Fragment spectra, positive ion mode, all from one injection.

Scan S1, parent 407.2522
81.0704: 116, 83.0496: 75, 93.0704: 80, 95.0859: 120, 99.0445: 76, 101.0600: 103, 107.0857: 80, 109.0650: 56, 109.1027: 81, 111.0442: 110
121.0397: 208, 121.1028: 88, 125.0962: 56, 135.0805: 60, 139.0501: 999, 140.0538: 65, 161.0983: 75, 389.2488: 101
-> Low-mass fragments fit 139.0501 C6H7N2O2+, 109.0650 C7H9O+, 107.0857 C8H11+, 101.0600 C5H9O2+, 99.0445 C5H7O2+, 95.0859 C7H11+, 93.0704 C7H9+, 83.0496 C5H7O+, 81.0704 C6H9+. It comes off at 255 s.

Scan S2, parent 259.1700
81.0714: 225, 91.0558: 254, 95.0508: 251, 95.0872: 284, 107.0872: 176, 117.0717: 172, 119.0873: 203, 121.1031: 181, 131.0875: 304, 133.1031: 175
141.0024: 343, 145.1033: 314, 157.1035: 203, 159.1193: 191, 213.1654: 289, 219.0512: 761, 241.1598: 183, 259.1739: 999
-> Mass differences fit H2O to 241.1598, CH2O2 to 213.1654. It comes off at 256 s.

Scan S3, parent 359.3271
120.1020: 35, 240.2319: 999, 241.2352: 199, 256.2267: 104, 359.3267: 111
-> Likely CCCCCCCCCCCC(=O)NCCC[N+](C)(C)CC(O)CO or a close isomer (C20H43N2O3, [M]+). It comes off at 256 s.
Assigned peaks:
  359.3267: C20H43N2O3+ (precursor)
  256.2267: C15H30NO2+ loss of C5H13NO
  240.2319: C15H30NO+ loss of C5H13NO2
Candidates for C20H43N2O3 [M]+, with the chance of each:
  CCCCCCCCCCCC(=O)NCCC[N+](C)(C)CC(O)CO: 0.72
  something else: 0.28

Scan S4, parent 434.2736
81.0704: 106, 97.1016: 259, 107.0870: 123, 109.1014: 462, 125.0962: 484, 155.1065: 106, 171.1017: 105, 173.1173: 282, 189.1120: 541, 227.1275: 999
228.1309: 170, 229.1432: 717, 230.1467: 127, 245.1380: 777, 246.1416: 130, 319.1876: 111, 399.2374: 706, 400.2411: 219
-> C21H40NO8+; most likely C21H36O8 as [M+NH4]+. No structure assigned. It comes off at 256 s.
Assigned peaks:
  399.2374: C21H35O7+ loss of H2O + NH3
  245.1380: C12H21O5+ loss of C9H19NO3
  229.1432: C12H21O4+
  227.1275: C12H19O4+
  189.1120: C9H17O4+
  173.1173: C9H17O3+
  171.1017: C9H15O3+
  155.1065: C9H15O2+
  125.0962: C8H13O+
  109.1014: C8H13+
  97.1016: C7H13+
  81.0704: C6H9+

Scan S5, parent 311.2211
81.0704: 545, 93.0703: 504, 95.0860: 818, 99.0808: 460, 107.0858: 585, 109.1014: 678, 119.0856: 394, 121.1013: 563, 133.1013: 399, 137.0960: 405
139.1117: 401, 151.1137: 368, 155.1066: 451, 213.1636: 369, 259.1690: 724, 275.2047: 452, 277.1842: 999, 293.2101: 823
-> Composition C18H31O4+; not identified further. It comes off at 256 s.
Assigned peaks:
  293.2101: C18H29O3+ loss of H2O
  259.1690: C17H23O2+ loss of CH8O2
  213.1636: C16H21+ loss of C2H10O4
  155.1066: C9H15O2+ loss of C9H16O2
  139.1117: C9H15O+ loss of C9H16O3
  137.0960: C9H13O+ loss of C9H18O3
  121.1013: C9H13+ loss of C9H18O4
  119.0856: C9H11+ loss of C9H20O4
  109.1014: C8H13+
  107.0858: C8H11+
  99.0808: C6H11O+
  95.0860: C7H11+
  93.0703: C7H9+
  81.0704: C6H9+

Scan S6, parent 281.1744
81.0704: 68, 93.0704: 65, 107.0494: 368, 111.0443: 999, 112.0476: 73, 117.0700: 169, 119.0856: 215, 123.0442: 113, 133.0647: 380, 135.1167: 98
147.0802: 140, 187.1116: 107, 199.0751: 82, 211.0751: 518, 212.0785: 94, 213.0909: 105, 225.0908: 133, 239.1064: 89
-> C16H25O4+; most likely C16H24O4 as [M+H]+. No structure assigned. It comes off at 257 s.
Assigned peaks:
  187.1116: C13H15O+ loss of C3H10O3
  147.0802: C10H11O+ loss of C6H14O3
  135.1167: C10H15+ loss of C6H10O4
  133.0647: C9H9O+ loss of C7H16O3
  123.0442: C7H7O2+ loss of C9H18O2
  119.0856: C9H11+ loss of C7H14O4
  117.0700: C9H9+ loss of C7H16O4
  111.0443: C6H7O2+ loss of C10H18O2
  107.0494: C7H7O+ loss of C9H18O3
  93.0704: C7H9+ loss of C9H16O4
  81.0704: C6H9+
Candidates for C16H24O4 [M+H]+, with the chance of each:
  CC1CCCC=CC2CC(O)CC2C(O)C=CC(=O)O1: 0.14
  10-(4-hydroxyphenoxy)decanoic acid, O=C(O)CCCCCCCCCOc1ccc(O)cc1: 0.04
  something else: 0.82

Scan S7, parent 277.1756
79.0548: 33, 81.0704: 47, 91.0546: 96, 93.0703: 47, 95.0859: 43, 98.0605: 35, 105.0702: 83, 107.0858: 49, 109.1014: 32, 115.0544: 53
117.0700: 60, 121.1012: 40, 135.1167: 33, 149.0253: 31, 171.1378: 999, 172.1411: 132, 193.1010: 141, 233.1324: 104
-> Low-mass fragments fit 91.0546 C7H7+. Formula candidates: C12H25N2O5+ (74% of fragment height). It comes off at 258 s.

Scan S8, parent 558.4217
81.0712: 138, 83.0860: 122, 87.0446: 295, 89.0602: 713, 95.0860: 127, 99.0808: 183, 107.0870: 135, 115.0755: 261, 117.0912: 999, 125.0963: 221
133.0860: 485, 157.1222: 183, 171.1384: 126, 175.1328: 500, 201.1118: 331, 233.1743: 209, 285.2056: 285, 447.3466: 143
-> C27H60NO10+; most likely C27H56O10 as [M+NH4]+. No structure assigned. This scan alone may not settle the call. It comes off at 259 s.
Assigned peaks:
  285.2056: C16H29O4+
  233.1743: C12H25O4+
  201.1118: C10H17O4+
  175.1328: C9H19O3+
  171.1384: C10H19O2+
  157.1222: C9H17O2+
  125.0963: C8H13O+
  117.0912: C6H13O2+
  115.0755: C6H11O2+
  99.0808: C6H11O+
  95.0860: C7H11+
  89.0602: C4H9O2+
  87.0446: C4H7O2+
  83.0860: C6H11+
Candidates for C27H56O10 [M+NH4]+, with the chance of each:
  PPG (9), CC(O)COC(C)COC(C)COC(C)COC(C)COC(C)COC(C)COC(C)COC(C)CO: 0.16
  something else: 0.84

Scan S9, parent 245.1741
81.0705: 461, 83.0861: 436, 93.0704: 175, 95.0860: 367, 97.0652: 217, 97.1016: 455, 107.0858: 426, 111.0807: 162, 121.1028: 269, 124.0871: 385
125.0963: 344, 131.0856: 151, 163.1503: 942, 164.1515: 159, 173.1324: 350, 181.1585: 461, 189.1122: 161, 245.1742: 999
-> Tentatively Brassylic acid, O=C(O)CCCCCCCCCCCC(=O)O or a related isomer (C13H24O4, [M+H]+). Class: Fatty Acyls. It comes off at 260 s.
Assigned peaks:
  245.1742: C13H25O4+ (precursor)
  189.1122: C9H17O4+ loss of C4H8
  181.1585: C12H21O+ loss of CH2O2 + H2O
  173.1324: C13H17+ loss of H8O4
  131.0856: C10H11+ loss of C3H14O4
  125.0963: C8H13O+ loss of C5H12O3
  111.0807: C7H11O+ loss of C6H14O3
  107.0858: C8H11+ loss of C5H14O4
  97.1016: C7H13+ loss of C6H12O4
  97.0652: C6H9O+ loss of C7H16O3
  95.0860: C7H11+ loss of C6H14O4
  93.0704: C7H9+ loss of C6H16O4
  83.0861: C6H11+ loss of C7H14O4
  81.0705: C6H9+ loss of C7H16O4
Candidates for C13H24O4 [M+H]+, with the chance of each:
  Brassylic acid, O=C(O)CCCCCCCCCCCC(=O)O: 0.51
  something else: 0.49

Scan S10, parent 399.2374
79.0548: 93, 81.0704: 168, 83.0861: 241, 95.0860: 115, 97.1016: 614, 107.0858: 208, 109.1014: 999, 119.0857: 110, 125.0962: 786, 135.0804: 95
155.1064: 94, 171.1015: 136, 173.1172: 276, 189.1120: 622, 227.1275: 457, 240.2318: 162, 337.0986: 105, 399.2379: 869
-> C21H35O7+; most likely C21H34O7 as [M+H]+. No structure assigned. It comes off at 260 s.
Assigned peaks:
  399.2379: C21H35O7+ (precursor)
  227.1275: C12H19O4+ loss of C9H16O3
  189.1120: C9H17O4+
  173.1172: C9H17O3+
  171.1015: C9H15O3+
  155.1064: C9H15O2+
  135.0804: C9H11O+
  125.0962: C8H13O+
  119.0857: C9H11+
  109.1014: C8H13+
  107.0858: C8H11+
  97.1016: C7H13+
  95.0860: C7H11+
  83.0861: C6H11+
  81.0704: C6H9+
  79.0548: C6H7+

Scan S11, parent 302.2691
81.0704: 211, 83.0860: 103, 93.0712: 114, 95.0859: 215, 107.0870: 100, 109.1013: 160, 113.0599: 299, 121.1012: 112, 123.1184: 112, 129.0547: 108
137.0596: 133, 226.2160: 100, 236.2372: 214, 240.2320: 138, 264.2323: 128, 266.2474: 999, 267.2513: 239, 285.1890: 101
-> C17H36NO3+; most likely C17H35NO3 as [M+H]+. No structure assigned. It comes off at 260 s.
Assigned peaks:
  266.2474: C17H32NO+ loss of 2 H2O
  240.2320: C15H30NO+ loss of C2H6O2
  236.2372: C16H30N+ loss of CH6O3
  226.2160: C14H28NO+ loss of C3H8O2
  129.0547: C6H9O3+ loss of C11H27N
  121.1012: C9H13+ loss of C8H23NO3
  113.0599: C6H9O2+ loss of C11H27NO
  109.1013: C8H13+ loss of C9H23NO3
  95.0859: C7H11+
  83.0860: C6H11+
  81.0704: C6H9+

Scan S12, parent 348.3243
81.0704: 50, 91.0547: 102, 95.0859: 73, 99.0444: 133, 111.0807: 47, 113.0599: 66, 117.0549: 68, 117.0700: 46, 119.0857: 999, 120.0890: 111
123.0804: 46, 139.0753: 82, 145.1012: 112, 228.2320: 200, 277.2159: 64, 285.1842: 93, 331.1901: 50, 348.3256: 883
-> C23H42NO+; most likely C23H42NO as [M]+. No structure assigned. This scan alone may not settle the call. It comes off at 261 s.
Assigned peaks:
  348.3256: C23H42NO+ (precursor)
  228.2320: C14H30NO+ loss of C9H12
  145.1012: C11H13+
  123.0804: C8H11O+
  119.0857: C9H11+
  117.0700: C9H9+
  111.0807: C7H11O+
  95.0859: C7H11+
  91.0547: C7H7+
  81.0704: C6H9+

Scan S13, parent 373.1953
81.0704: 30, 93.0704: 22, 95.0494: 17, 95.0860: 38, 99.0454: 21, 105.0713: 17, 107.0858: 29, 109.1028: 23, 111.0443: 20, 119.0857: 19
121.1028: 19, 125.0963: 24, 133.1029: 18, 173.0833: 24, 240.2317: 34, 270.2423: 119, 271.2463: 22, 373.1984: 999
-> Low-mass fragments fit 119.0857 C9H11+, 111.0443 C6H7O2+, 107.0858 C8H11+, 95.0860 C7H11+, 95.0494 C6H7O+, 93.0704 C7H9+, 81.0704 C6H9+. It comes off at 261 s.

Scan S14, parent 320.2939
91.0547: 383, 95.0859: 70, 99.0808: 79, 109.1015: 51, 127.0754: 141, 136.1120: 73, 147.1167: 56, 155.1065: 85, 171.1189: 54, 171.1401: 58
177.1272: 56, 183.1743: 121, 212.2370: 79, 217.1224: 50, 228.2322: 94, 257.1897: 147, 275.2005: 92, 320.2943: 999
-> Tentative composition C21H38NO+. It comes off at 261 s.
Assigned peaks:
  320.2943: C21H38NO+ (precursor)
  228.2322: C14H30NO+ loss of C7H8
  212.2370: C14H30N+ loss of C7H8O
  183.1743: C12H23O+ loss of C9H15N
  177.1272: C12H17O+ loss of C9H21N
  147.1167: C11H15+ loss of C10H23NO
  136.1120: C9H14N+ loss of C12H24O
  109.1015: C8H13+
  99.0808: C6H11O+
  95.0859: C7H11+
  91.0547: C7H7+
Candidates, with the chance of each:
  Funtumidine, CC(O)C1CCC2C3CCC4CC(N)CCC4(C)C3CCC12C as [M+H]+: 0.14
  benzyl-(2-hydroxydodecyl)-dimethylazanium, CCCCCCCCCCC(O)C[N+](C)(C)Cc1ccccc1 as [M]+: 0.08
  something else: 0.78

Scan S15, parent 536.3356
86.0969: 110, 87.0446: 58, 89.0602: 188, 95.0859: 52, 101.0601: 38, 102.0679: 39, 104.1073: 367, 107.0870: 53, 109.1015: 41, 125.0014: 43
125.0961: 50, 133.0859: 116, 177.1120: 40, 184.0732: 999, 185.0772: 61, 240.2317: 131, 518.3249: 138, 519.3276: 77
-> Tentatively the lipid LPC 18:2;O (C26H50NO8P, [M+H]+). It comes off at 261 s.
Assigned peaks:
  518.3249: C26H49NO7P+ loss of H2O
  240.2317: C15H30NO+
  184.0732: C5H15NO4P+
  177.1120: C8H17O4+
  125.0961: C8H13O+
  109.1015: C8H13+
  104.1073: C5H14NO+
  95.0859: C7H11+
  89.0602: C4H9O2+
  87.0446: C4H7O2+
  86.0969: C5H12N+

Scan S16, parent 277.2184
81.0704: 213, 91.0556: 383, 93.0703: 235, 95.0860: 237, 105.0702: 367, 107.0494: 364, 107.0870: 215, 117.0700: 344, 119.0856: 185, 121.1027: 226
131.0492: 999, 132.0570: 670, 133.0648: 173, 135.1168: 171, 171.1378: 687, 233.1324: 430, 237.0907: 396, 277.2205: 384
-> Low-mass fragments fit 107.0494 C7H7O+, 105.0702 C8H9+, 95.0860 C7H11+, 93.0703 C7H9+, 81.0704 C6H9+. It comes off at 261 s.

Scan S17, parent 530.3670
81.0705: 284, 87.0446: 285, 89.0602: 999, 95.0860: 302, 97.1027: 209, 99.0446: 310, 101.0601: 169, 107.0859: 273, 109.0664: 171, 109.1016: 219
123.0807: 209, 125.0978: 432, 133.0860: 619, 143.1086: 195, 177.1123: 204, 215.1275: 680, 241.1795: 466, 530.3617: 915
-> Low-mass fragments fit 123.0807 C8H11O+, 109.1016 C8H13+, 107.0859 C8H11+, 101.0601 C5H9O2+, 99.0446 C5H7O2+, 95.0860 C7H11+, 89.0602 C4H9O2+, 87.0446 C4H7O2+, 81.0705 C6H9+. Commonly read as 89.0602 (polyethylene glycol unit), though other structures fit. Formula candidates: C28H52NO8+ (78% of fragment height). It comes off at 262 s.

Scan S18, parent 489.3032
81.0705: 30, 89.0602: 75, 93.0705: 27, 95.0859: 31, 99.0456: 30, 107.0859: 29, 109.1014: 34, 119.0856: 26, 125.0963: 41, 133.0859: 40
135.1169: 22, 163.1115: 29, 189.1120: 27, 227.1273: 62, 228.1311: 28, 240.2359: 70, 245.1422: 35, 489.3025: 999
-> Tentative composition C23H46NaO9+. Another ion of the same compound would help confirm this. It comes off at 262 s.

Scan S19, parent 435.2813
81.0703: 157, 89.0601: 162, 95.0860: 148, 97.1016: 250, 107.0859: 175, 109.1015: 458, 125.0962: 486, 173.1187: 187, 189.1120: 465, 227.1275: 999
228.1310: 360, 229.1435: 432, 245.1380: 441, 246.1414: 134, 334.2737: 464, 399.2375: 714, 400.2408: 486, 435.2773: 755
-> Low-mass fragments fit 109.1015 C8H13+, 107.0859 C8H11+, 97.1016 C7H13+, 95.0860 C7H11+, 89.0601 C4H9O2+, 81.0703 C6H9+. Commonly read as 89.0601 (polyethylene glycol unit), though other structures fit. It comes off at 263 s.

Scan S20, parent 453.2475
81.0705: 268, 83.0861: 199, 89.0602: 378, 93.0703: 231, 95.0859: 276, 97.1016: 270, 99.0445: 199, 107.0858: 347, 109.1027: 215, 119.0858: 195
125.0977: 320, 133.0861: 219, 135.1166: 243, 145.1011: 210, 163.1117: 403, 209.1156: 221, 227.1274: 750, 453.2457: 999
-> The ion at 227.1274 would be the monomer if this is a proton-bound dimer. Low-mass fragments fit 145.1011 C11H13+, 135.1166 C10H15+, 119.0858 C9H11+, 107.0858 C8H11+, 99.0445 C5H7O2+, 97.1016 C7H13+, 95.0859 C7H11+, 93.0703 C7H9+, 89.0602 C4H9O2+, 83.0861 C6H11+, 81.0705 C6H9+. Commonly read as 89.0602 (polyethylene glycol unit), though other structures fit. It comes off at 264 s.

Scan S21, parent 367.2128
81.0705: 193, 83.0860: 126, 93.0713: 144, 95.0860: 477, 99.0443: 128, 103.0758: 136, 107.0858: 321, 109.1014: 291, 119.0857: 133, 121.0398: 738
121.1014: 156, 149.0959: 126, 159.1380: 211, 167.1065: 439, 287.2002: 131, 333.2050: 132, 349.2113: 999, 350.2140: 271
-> C20H31O6+; most likely C20H30O6 as [M+H]+. No structure assigned. This scan alone may not settle the call. It comes off at 264 s.
Assigned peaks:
  287.2002: C19H27O2+ loss of CH4O4
  167.1065: C10H15O2+
  159.1380: C9H19O2+
  149.0959: C10H13O+
  121.1014: C9H13+
  119.0857: C9H11+
  109.1014: C8H13+
  107.0858: C8H11+
  103.0758: C5H11O2+
  99.0443: C5H7O2+
  95.0860: C7H11+
  83.0860: C6H11+
  81.0705: C6H9+
Candidates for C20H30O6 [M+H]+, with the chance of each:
  bis(6-hydroxyhexyl) benzene-1,3-dicarboxylate, O=C(OCCCCCCO)c1cccc(C(=O)OCCCCCCO)c1: 0.10
  bis(6-hydroxyhexyl) benzene-1,4-dicarboxylate, O=C(OCCCCCCO)c1ccc(C(=O)OCCCCCCO)cc1: 0.05
  something else: 0.85

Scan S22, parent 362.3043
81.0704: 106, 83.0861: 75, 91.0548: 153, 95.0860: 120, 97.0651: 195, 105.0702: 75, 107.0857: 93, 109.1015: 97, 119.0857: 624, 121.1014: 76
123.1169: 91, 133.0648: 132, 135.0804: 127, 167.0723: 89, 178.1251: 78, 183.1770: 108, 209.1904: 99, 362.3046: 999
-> Tentative composition C23H40NO2+. It comes off at 264 s.
Assigned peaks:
  362.3046: C23H40NO2+ (precursor)
  209.1904: C14H25O+ loss of C9H15NO
  135.0804: C9H11O+
  133.0648: C9H9O+
  123.1169: C9H15+
  121.1014: C9H13+
  119.0857: C9H11+
  109.1015: C8H13+
  107.0857: C8H11+
  105.0702: C8H9+
  97.0651: C6H9O+
  95.0860: C7H11+
  91.0548: C7H7+
  83.0861: C6H11+
  81.0704: C6H9+

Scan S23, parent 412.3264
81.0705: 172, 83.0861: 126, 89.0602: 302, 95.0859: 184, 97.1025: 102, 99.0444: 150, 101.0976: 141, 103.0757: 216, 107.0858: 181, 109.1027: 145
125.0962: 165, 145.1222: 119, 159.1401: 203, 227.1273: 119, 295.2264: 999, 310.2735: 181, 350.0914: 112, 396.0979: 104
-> Low-mass fragments fit 107.0858 C8H11+, 103.0757 C5H11O2+, 99.0444 C5H7O2+, 95.0859 C7H11+, 89.0602 C4H9O2+, 83.0861 C6H11+, 81.0705 C6H9+. Commonly read as 89.0602 (polyethylene glycol unit), though other structures fit. It comes off at 265 s.

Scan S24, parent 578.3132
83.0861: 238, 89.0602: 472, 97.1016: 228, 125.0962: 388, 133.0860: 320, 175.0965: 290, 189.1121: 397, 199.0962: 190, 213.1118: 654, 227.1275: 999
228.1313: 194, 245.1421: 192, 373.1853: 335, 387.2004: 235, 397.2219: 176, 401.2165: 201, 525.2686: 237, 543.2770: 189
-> Tentative composition C27H48NO12+. It comes off at 265 s.
Assigned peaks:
  525.2686: C27H41O10+ loss of 2 H2O + NH3
  401.2165: C20H33O8+ loss of C7H15NO4
  397.2219: C21H33O7+ loss of C6H15NO5
  387.2004: C19H31O8+ loss of C8H17NO4
  373.1853: C18H29O8+
  245.1421: C15H19NO2+•
  227.1275: C12H19O4+
  213.1118: C11H17O4+
  199.0962: C10H15O4+
  189.1121: C9H17O4+
  175.0965: C8H15O4+
  125.0962: C8H13O+
  97.1016: C7H13+
  89.0602: C4H9O2+
  83.0861: C6H11+

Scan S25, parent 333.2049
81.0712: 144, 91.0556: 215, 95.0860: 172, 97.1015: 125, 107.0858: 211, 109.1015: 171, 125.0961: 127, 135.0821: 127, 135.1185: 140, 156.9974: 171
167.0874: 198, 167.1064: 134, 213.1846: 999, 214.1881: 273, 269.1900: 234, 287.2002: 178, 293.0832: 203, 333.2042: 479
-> C20H29O4+; most likely C20H28O4 as [M+H]+. No structure assigned. It comes off at 266 s.
Assigned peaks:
  333.2042: C20H29O4+ (precursor)
  287.2002: C19H27O2+ loss of CH2O2
  269.1900: C19H25O+ loss of CH2O2 + H2O
  213.1846: C13H25O2+ loss of C7H4O2
  167.1064: C10H15O2+ loss of C10H14O2
  125.0961: C8H13O+
  109.1015: C8H13+
  107.0858: C8H11+
  97.1015: C7H13+
  95.0860: C7H11+

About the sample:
Listed for the study as a whole: Homo sapiens, environmental samples
Instrument: Orbitrap (Q-Exactive)
Study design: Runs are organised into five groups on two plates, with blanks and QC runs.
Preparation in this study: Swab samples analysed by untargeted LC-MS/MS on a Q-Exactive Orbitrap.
Sample: material: swab
